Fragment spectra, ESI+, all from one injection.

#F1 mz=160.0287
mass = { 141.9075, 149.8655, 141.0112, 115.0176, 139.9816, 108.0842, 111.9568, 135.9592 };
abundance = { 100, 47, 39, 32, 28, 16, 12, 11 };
Reads as inorganic or metal-containing ion. Confidence 0.65. tR 2.6 min.

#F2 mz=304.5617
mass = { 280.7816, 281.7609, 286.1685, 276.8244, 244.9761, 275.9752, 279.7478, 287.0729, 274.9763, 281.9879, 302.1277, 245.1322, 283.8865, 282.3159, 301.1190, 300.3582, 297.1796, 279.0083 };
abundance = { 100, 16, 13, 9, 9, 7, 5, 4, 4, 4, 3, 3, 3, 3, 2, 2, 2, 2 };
Reads as inorganic or metal-containing ion. Confidence 0.65. tR 18.8 min.

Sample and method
Organism or sample type: Fungi
MS platform: amaZon X
Preparation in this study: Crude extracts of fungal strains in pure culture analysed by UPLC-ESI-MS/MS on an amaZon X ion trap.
Run details: material: crude extract of pure fungal culture; setting: root endosphere isolate; method: UPLC-ESI-MS/MS, amaZon X
Title: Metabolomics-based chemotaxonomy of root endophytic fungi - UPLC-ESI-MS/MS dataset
Keywords: Endophytes, Fungi
